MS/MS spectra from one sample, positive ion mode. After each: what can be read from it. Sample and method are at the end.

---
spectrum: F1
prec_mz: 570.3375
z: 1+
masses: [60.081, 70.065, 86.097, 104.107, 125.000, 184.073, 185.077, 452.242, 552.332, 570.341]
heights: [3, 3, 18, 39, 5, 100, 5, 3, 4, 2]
label: [null, null, "C5H12N+", "C5H14NO+", "C2H6O4P+", "C5H15NO4P+", null, null, null, "precursor"]
-> Tentatively the lipid LPC 18:1;O3 (C26H52NO10P, [M+H]+). Estimated probability 0.94. Elutes at 3.1 min.

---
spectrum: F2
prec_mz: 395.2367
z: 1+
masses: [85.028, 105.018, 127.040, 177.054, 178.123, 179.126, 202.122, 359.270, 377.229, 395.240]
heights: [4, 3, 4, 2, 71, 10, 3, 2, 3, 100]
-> By mass alone: 85.028 C4H5O2+. Ranked ion formulas (unconfirmed): C17H35N2O8+, score 0.22. Elutes at 3.5 min.

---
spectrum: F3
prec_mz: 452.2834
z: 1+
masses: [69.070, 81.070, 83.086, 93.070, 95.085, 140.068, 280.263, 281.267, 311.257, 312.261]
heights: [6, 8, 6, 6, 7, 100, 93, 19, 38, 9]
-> By mass alone: 95.085 C7H11+, 93.070 C7H9+, 83.086 C6H11+, 81.070 C6H9+, 69.070 C5H9+. Elutes at 4.9 min.

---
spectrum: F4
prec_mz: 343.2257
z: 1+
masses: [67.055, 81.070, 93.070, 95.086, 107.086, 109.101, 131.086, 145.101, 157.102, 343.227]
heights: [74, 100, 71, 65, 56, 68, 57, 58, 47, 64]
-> By mass alone: 157.102 C12H13+, 145.101 C11H13+, 131.086 C10H11+, 109.101 C8H13+, 107.086 C8H11+, 95.086 C7H11+, 93.070 C7H9+, 81.070 C6H9+, 67.055 C5H7+. Elutes at 5.0 min.

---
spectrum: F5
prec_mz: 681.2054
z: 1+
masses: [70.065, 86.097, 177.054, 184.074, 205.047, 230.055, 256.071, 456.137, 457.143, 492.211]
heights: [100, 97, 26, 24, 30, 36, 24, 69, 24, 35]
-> By mass alone: 86.097 C5H12N+, 70.065 C4H8N+. Commonly read as 70.065 (proline immonium), though other structures fit. Elutes at 3.3 min.

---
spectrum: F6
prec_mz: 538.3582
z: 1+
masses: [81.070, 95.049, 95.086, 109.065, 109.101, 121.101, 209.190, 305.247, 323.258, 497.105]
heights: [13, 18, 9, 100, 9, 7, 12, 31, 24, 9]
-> By mass alone: 121.101 C9H13+, 109.101 C8H13+, 95.086 C7H11+, 81.070 C6H9+. Elutes at 3.2 min.

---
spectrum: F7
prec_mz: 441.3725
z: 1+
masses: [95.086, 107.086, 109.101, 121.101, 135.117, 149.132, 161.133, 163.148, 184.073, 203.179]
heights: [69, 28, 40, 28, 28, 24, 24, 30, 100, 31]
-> By mass alone: 163.148 C12H19+, 161.133 C12H17+, 149.132 C11H17+, 135.117 C10H15+, 121.101 C9H13+, 109.101 C8H13+, 107.086 C8H11+, 95.086 C7H11+. Elutes at 4.3 min.

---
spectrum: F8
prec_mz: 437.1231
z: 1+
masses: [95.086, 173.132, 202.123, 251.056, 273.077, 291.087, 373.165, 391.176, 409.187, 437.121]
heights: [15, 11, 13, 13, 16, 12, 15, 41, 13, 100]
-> By mass alone: 173.132 C13H17+, 95.086 C7H11+. Elutes at 3.8 min.

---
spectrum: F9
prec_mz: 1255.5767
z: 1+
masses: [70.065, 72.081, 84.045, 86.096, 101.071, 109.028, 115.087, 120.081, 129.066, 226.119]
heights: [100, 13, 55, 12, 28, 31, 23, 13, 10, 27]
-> By mass alone: 129.066 C5H9N2O2+, 120.081 C8H10N+, 115.087 C5H11N2O+, 101.071 C4H9N2O+, 86.096 C5H12N+, 84.045 C4H6NO+, 72.081 C4H10N+, 70.065 C4H8N+. Commonly read as 84.045 (glutamate or glutamine fragment), 70.065 (proline immonium), though other structures fit. Elutes at 3.8 min.

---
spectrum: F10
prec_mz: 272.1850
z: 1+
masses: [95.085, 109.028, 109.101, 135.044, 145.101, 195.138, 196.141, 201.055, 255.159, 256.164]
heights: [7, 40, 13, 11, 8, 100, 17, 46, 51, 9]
label: ["C7H11+", "C6H5O2+", "C8H13+", "C8H7O2+", "C11H13+", "C12H19O2+ (loss of C2H7NO2)", null, null, "C14H23O4+ (loss of NH3)", null]
-> C14H26NO4+; most likely C14H22O4 as [M+NH4]+. No structure assigned. Estimated probability 0.76. Elutes at 4.2 min.

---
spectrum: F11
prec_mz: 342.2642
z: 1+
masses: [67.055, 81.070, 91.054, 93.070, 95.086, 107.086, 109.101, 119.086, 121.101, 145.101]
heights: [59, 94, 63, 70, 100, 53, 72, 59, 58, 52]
label: ["C5H7+", "C6H9+", "C7H7+", "C7H9+", "C7H11+", "C8H11+", "C8H13+", "C9H11+", "C9H13+", "C11H13+"]
-> Tentative composition C19H36NO4+. A better scan would help confirm this. Estimated probability 0.85. Elutes at 4.9 min.

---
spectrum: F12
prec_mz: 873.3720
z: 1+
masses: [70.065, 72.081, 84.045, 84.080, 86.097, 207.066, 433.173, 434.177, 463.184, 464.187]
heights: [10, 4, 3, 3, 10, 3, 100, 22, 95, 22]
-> By mass alone: 86.097 C5H12N+, 70.065 C4H8N+. Elutes at 3.2 min.

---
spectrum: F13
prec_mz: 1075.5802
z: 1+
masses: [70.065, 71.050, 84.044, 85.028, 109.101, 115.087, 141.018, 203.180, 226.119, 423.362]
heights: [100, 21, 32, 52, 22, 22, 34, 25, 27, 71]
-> By mass alone: 115.087 C5H11N2O+, 109.101 C8H13+, 85.028 C4H5O2+, 84.044 C4H6NO+, 71.050 C4H7O+, 70.065 C4H8N+. Commonly read as 84.044 (glutamate or glutamine fragment), 70.065 (proline immonium), though other structures fit. Elutes at 3.6 min.

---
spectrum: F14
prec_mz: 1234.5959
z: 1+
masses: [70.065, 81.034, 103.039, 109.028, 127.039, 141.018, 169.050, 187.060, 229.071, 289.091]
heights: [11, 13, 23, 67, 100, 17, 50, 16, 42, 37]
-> By mass alone: 103.039 C4H7O3+, 70.065 C4H8N+. Elutes at 3.8 min.

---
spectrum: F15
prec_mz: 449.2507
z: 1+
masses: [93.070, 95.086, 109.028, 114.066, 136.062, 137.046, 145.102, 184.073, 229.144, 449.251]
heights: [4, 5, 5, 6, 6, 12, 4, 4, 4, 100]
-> By mass alone: 145.102 C11H13+, 95.086 C7H11+, 93.070 C7H9+. Elutes at 3.6 min.

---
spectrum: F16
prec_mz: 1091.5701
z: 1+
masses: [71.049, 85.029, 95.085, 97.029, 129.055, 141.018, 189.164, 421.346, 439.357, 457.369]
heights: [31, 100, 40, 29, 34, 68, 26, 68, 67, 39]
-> By mass alone: 97.029 C5H5O2+, 95.085 C7H11+, 85.029 C4H5O2+, 71.049 C4H7O+. Elutes at 4.0 min.

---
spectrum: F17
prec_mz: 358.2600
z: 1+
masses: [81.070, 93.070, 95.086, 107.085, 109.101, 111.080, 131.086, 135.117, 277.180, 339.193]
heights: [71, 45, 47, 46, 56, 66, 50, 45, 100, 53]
label: ["C6H9+", "C7H9+", "C7H11+", "C8H11+", "C8H13+", "C7H11O+", "C10H11+", "C10H15+", "C17H25O3+ (loss of C2H11NO2)", null]
-> Tentative composition C19H36NO5+. This ion alone may not settle the call. Estimated probability 0.71. Elutes at 4.4 min.

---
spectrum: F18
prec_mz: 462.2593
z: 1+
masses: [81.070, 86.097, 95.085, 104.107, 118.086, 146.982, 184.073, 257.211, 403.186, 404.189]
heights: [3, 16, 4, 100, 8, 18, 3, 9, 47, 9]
label: [null, "C5H12N+", null, "C5H14NO+", "C5H12NO2+", "C2H5NaO4P+", null, "C15H29O3+", "C17H33NaO7P+ (loss of C3H9N)", null]
-> Likely the lipid LPC 12:0 (C20H42NO7P, [M+Na]+). Estimated probability 0.73. Elutes at 4.4 min.

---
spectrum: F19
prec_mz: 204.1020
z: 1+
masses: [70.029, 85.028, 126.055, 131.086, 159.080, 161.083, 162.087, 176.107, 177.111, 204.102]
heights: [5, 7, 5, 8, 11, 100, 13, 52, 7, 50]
label: ["C3H4NO+", "C4H5O2+", "C6H8NO2+ (loss of C6H6)", "C10H11+ (loss of C2H3NO2)", "C11H11O+ (loss of CH3NO)", "C10H11NO+•", null, "C11H14NO+ (loss of CO)", null, "precursor"]
-> C12H14NO2+; most likely C12H13NO2 as [M+H]+. No structure assigned. Estimated probability 0.85. Elutes at 3.5 min.

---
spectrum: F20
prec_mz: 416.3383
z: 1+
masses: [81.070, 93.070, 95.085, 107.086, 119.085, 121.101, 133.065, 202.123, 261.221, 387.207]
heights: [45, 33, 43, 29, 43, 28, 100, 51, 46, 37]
label: ["C6H9+", "C7H9+", "C7H11+", "C8H11+", "C9H11+", "C9H13+", "C9H9O+", "C13H16NO+", null, null]
-> Likely the lipid CAR 16:0;O (C23H45NO5, [M+H]+). A better scan would help confirm this. Estimated probability 0.78. Elutes at 5.0 min.

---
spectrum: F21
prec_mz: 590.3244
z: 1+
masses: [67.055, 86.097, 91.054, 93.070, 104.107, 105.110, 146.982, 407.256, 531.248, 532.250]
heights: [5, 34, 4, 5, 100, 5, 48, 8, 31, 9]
label: ["C5H7+", "C5H12N+", "C7H7+", "C7H9+", "C5H14NO+", null, "C2H5NaO4P+", null, "C27H41NaO7P+ (loss of C3H9N)", null]
-> Tentatively the lipid LPC 22:6 (C30H50NO7P, [M+Na]+). Estimated probability 0.70. Elutes at 5.0 min.

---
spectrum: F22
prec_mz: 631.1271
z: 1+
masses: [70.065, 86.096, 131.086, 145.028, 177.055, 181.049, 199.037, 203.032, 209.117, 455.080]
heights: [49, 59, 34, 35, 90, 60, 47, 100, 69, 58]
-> By mass alone: 131.086 C10H11+, 86.096 C5H12N+, 70.065 C4H8N+. Commonly read as 70.065 (proline immonium), though other structures fit. Elutes at 3.0 min.

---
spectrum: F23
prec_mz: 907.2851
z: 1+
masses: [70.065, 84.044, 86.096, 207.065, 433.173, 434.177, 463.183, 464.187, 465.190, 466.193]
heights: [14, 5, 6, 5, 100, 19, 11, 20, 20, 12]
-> By mass alone: 86.096 C5H12N+, 70.065 C4H8N+. Elutes at 3.2 min.

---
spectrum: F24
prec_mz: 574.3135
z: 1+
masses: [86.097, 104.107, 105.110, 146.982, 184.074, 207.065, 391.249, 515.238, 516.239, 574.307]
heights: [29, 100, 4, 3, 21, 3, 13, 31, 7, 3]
label: ["C5H12N+", "C5H14NO+", null, null, null, null, "C23H35O5+", "C23H41NaO9P+ (loss of C3H9N)", null, "precursor"]
-> Tentatively the lipid LPC 18:2;O2 (C26H50NO9P, [M+Na]+). Estimated probability 0.79. Elutes at 3.9 min.

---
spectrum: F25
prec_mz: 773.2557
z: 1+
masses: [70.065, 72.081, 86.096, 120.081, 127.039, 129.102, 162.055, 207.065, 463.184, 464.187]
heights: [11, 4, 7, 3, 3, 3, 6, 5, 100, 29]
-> By mass alone: 86.096 C5H12N+, 70.065 C4H8N+. Elutes at 3.1 min.

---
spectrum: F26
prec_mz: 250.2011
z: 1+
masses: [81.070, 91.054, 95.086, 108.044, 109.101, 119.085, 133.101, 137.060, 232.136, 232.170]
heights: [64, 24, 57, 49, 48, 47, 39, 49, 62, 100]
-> Unassigned. Elutes at 3.7 min.

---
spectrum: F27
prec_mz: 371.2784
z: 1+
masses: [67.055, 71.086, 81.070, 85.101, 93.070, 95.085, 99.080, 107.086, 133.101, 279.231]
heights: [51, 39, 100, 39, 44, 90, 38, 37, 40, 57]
label: ["C5H7+", "C5H11+", "C6H9+", "C6H13+", "C7H9+", "C7H11+", "C6H11O+", "C8H11+", "C10H13+", "C18H31O2+ (loss of C3H8O3)"]
-> C21H39O5+; most likely C21H38O5 as [M+H]+. No structure assigned. Estimated probability 0.71. Elutes at 4.5 min.

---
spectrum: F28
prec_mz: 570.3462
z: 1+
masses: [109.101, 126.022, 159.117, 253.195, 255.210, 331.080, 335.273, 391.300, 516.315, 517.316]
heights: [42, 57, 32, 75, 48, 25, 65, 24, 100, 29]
label: ["C8H13+", "C2H8NO3S+", "C12H15+", "C19H25+", "C19H27+", null, null, "C28H39O+", "C30H46NO4S+ (loss of 3 H2O)", null]
-> C30H52NO7S+; most likely C30H51NO7S as [M+H]+. No structure assigned. Class: Steroids and steroid derivatives. Estimated probability 0.82. Elutes at 4.2 min.

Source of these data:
Sample origin: Mus musculus
Acquired on: Q Exactive
Preparation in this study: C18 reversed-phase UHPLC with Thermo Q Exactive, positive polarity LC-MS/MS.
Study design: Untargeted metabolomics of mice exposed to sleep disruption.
Strain: C57BL/6N
Treatment: sleep disruption (group not specified)
Method: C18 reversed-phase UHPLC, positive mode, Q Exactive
Project: ONR MouseStudy
Tags: Sleep disruption
